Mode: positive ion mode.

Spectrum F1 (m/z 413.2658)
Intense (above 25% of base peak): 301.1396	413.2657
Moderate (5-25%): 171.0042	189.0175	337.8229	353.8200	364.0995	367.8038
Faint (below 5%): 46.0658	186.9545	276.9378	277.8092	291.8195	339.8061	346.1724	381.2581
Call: Tentatively Diisooctyl phthalate, CC(C)CCCCCOC(=O)c1ccccc1C(=O)OCCCCCC(C)C or a related isomer (C24H38O4, [M+Na]+).

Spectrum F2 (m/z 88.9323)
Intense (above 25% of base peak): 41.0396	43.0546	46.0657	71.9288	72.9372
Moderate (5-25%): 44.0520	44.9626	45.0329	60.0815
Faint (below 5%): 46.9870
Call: Probably not a sample metabolite as such: iron adduct ion, FeHO2+.

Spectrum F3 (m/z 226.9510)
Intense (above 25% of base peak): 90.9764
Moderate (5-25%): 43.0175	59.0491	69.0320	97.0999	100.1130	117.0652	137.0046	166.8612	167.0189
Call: No confident match or formula.

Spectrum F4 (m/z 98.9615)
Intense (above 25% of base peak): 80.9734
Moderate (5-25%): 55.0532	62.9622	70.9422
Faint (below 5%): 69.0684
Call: Reads as inorganic or metal-containing ion.

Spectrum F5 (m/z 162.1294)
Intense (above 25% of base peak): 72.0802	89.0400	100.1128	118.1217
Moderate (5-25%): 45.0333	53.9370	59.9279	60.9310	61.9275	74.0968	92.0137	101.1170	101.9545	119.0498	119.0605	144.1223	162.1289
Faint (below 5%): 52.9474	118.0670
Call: By mass alone: 72.0802 C4H10N+.

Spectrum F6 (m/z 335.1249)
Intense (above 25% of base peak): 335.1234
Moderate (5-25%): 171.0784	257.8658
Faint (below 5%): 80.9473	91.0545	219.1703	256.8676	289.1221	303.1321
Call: Ion formula probably C19H20NaO4+.

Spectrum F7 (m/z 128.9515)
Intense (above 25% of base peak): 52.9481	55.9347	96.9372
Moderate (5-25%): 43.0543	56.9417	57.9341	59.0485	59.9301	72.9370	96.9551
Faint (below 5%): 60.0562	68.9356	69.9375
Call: Reads as inorganic or metal-containing ion.

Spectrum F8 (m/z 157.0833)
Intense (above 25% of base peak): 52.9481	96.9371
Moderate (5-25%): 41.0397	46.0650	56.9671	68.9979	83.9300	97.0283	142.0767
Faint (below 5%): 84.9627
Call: Reads as inorganic or metal-containing ion.

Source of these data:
Organism or sample type: Homo sapiens
Instrument: 6545 Q-TOF LC/MS
Dataset: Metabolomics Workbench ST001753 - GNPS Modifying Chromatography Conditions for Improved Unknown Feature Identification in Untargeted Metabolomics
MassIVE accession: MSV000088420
